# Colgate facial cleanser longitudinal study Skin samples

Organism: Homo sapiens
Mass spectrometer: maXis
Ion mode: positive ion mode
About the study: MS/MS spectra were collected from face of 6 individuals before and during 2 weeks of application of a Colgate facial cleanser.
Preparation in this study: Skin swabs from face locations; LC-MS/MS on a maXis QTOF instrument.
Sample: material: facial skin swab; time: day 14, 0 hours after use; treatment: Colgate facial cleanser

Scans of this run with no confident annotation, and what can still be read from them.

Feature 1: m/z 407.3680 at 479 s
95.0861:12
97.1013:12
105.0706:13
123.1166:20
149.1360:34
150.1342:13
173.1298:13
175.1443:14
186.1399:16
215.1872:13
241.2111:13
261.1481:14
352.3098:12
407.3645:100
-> Best ion formula, uncertain: C30H47+. A better scan would help confirm this.

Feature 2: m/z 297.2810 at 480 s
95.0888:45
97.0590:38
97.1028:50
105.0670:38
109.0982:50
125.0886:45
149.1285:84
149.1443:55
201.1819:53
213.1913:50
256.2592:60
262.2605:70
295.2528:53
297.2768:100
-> The ion is C19H37O2+. A better scan would help confirm this. Much of the strong signal is not assigned to this ion.

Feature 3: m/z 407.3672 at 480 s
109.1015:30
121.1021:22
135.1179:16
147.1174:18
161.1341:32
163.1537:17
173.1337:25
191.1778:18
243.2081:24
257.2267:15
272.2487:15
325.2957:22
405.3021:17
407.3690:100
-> Best ion formula, uncertain: C30H47+. A better scan would help confirm this.

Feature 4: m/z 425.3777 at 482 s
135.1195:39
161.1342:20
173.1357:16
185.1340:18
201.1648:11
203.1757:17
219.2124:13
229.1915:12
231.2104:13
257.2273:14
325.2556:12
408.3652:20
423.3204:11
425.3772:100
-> Best ion formula, uncertain: C30H49O+.

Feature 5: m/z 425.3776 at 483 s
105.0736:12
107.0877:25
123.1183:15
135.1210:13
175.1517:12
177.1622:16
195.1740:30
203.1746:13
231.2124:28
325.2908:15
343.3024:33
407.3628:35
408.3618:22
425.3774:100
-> Best ion formula, uncertain: C30H49O+. A better scan would help confirm this.

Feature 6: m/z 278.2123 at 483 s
151.0620:10
166.0861:52 "C9H12NO2+"
183.1001:5
201.1655:4
222.1254:4
233.1335:5
278.2123:100 "C17H28NO2+ precursor"
-> [M+H]+ of C17H27NO2; probably 2-Ethylhexyl 4-(dimethylamino)benzoate, CCCCC(CC)COC(=O)c1ccc(N(C)C)cc1 or a near isomer. Confidence 0.85.
Structure candidates for C17H27NO2 [M+H]+, most likely first: 2-Ethylhexyl 4-(dimethylamino)benzoate, CCCCC(CC)COC(=O)c1ccc(N(C)C)cc1: 39%; octyl 4-(dimethylamino)benzoate, CCCCCCCCOC(=O)c1ccc(N(C)C)cc1: 11%; something else: 50%

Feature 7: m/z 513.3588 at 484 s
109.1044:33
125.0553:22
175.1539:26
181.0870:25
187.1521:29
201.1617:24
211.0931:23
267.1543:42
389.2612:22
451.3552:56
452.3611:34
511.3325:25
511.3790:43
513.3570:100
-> Best ion formula, uncertain: C32H49O5+. A better scan would help confirm this. Much of the strong signal is not assigned to this ion.

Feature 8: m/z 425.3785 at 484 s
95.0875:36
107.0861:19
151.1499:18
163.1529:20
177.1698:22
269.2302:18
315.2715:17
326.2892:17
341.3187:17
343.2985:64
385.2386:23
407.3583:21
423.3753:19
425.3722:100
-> Low-mass fragments fit 107.0861 C8H11+. Formula: undetermined. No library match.

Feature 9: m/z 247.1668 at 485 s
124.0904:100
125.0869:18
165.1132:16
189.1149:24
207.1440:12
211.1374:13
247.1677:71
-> The ion is C12H19N6+. A better scan would help confirm this. Much of the strong signal is not assigned to this ion.

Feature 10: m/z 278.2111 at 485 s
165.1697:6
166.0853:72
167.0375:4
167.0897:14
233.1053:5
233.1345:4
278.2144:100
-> Candidate ion formulas, none certain: C17H28NO2+ (score 0.34, explains 38%). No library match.

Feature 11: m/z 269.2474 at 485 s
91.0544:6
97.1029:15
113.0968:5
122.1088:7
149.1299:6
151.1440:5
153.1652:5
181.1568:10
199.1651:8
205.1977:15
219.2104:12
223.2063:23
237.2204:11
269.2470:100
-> C17H33O2+; most likely C17H32O2 as [M+H]+. No structure assigned.

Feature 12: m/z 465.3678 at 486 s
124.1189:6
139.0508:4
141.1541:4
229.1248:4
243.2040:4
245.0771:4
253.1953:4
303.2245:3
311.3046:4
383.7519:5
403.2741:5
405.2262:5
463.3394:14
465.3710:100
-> The ion is C30H50NaO2+. This ion alone may not settle the call.

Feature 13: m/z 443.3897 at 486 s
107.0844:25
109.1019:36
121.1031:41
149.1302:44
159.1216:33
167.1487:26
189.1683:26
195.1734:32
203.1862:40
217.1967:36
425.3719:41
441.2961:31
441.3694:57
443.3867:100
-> Best ion formula, uncertain: C30H51O2+. Much of the strong signal is not assigned to this ion.

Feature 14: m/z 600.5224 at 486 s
95.0851:11 "C7H11+"
248.2430:10
262.2519:8 "C18H32N+"
263.2393:11
266.2501:22
280.2617:14 "C18H34NO+"
291.2433:14
340.2771:8
564.4928:12
565.4970:9
581.4646:8
582.5089:100 "C35H68NO5+"
583.5114:32
584.5176:10
-> Best ion formula, uncertain: C35H70NO6+. A better scan would help confirm this. Confidence 0.72.

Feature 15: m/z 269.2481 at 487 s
97.1023:9 "C7H13+"
99.1188:5
109.1022:7 "C8H13+"
111.1171:11 "C8H15+"
121.1047:19
135.1206:11
149.1339:8
157.1265:6
171.1381:6 "C10H19O2+"
205.1976:25
219.2107:4 "C16H27+"
223.2068:35 "C15H27O+"
237.2209:34 "C16H29O+"
269.2483:100 "C17H33O2+ precursor"
-> The ion is C17H33O2+. A better scan would help confirm this. Confidence 0.97.

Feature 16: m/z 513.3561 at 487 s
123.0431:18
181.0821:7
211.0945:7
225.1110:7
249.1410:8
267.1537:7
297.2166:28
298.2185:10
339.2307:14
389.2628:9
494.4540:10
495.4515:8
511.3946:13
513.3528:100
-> Best ion formula, uncertain: C32H49O5+. A better scan would help confirm this.

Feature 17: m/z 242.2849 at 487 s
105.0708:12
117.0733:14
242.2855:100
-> The ion is C16H36N+. A better scan would help confirm this.

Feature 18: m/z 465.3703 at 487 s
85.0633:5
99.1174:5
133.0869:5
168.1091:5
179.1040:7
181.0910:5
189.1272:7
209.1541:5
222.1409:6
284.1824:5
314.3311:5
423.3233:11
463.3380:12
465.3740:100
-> Mass differences fit C3H6 to 423.3233. Low-mass fragments fit 99.1174 C7H15+. Formula: undetermined. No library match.

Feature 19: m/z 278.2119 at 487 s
105.0746:4
166.0861:29 "C9H12NO2+"
170.0216:3
171.1158:6
191.1463:3
218.1111:4
278.2118:100 "C17H28NO2+ precursor"
-> Tentatively 2-Ethylhexyl 4-(dimethylamino)benzoate, CCCCC(CC)COC(=O)c1ccc(N(C)C)cc1 (C17H27NO2, [M+H]+). Confidence 0.53.
Structure candidates for C17H27NO2 [M+H]+, most likely first: 2-Ethylhexyl 4-(dimethylamino)benzoate, CCCCC(CC)COC(=O)c1ccc(N(C)C)cc1: 53%; something else: 47%

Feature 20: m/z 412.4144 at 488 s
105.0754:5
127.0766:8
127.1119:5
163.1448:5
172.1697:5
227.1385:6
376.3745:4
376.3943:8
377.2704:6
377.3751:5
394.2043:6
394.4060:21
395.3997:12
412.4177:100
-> Best ion formula, uncertain: C26H54NO2+.

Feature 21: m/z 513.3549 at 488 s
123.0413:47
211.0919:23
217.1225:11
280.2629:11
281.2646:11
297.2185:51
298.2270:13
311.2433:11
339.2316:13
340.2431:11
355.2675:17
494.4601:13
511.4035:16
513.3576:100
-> Best ion formula, uncertain: C30H50NaO5+.

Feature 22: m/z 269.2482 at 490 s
97.1015:5 "C7H13+"
111.1171:5 "C8H15+"
121.0996:4
123.1188:7
135.1194:10
149.1346:5
163.1505:5
205.1969:10
219.2105:40 "C16H27+"
220.2138:7
223.2062:14 "C15H27O+"
237.2224:65 "C16H29O+"
238.2254:14
269.2478:100 "C17H33O2+ precursor"
-> C17H33O2+; most likely C17H32O2 as [M+H]+. No structure assigned. A better scan would help confirm this. Confidence 0.91.

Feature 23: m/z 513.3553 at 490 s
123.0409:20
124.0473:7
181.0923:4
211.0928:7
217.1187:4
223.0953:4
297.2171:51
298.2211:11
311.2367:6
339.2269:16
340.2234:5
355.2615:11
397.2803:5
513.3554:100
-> Best ion formula, uncertain: C32H49O5+. A better scan would help confirm this.

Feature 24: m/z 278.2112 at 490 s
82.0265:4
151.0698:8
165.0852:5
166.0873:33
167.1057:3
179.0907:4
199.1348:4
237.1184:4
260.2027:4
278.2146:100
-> Candidate ion formulas, none certain: C17H28NO2+ (score 0.88, explains 40%). If right, neutral C17H27NO2, [M+H]+. Under C17H28NO2+: main product ions: 167.1057 C10H15O2+, 166.0873 C9H12NO2+. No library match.

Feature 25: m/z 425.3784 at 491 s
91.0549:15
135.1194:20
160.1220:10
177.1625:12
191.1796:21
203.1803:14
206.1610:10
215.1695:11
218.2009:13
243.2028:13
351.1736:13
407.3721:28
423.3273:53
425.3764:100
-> Best ion formula, uncertain: C30H49O+.

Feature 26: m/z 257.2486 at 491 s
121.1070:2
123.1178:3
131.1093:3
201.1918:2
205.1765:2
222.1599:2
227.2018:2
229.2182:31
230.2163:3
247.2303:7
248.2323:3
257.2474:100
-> The ion is C16H33O2+. A better scan would help confirm this.

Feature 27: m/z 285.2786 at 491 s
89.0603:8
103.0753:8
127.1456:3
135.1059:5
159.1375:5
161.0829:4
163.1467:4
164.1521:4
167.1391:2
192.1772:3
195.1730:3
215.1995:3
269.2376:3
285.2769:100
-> C18H37O2+; most likely C18H36O2 as [M+H]+. No structure assigned.

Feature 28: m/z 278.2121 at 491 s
151.0657:4
166.0854:19 "C9H12NO2+"
167.0888:2
260.2028:5
276.2393:1
278.2127:100 "C17H28NO2+ precursor"
-> Tentatively 2-Ethylhexyl 4-(dimethylamino)benzoate, CCCCC(CC)COC(=O)c1ccc(N(C)C)cc1 or a related isomer (C17H27NO2, [M+H]+). Likely class: Benzene and substituted derivatives. A better scan would help confirm this. Confidence 0.58.
Structure candidates for C17H27NO2 [M+H]+, most likely first: 2-Ethylhexyl 4-(dimethylamino)benzoate, CCCCC(CC)COC(=O)c1ccc(N(C)C)cc1: 35%; Terbucarb, CNC(=O)Oc1c(C(C)(C)C)cc(C)cc1C(C)(C)C: 21%; something else: 44%

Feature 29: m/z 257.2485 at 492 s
85.0686:1
95.0897:1
97.1000:2 "C7H13+"
103.0758:1 "C5H11O2+"
109.1000:1 "C8H13+"
111.0824:1
115.0770:1
125.1020:1
149.1411:1
229.2144:15 "C14H29O2+"
230.2192:1
247.2286:4
248.2277:1
257.2476:100 "C16H33O2+ precursor"
-> Tentatively Ethyl myristate, CCCCCCCCCCCCCC(=O)OCC or a related isomer (C16H32O2, [M+H]+). Confidence 0.61.
Structure candidates for C16H32O2 [M+H]+, most likely first: Ethyl myristate, CCCCCCCCCCCCCC(=O)OCC: 61%; something else: 39%
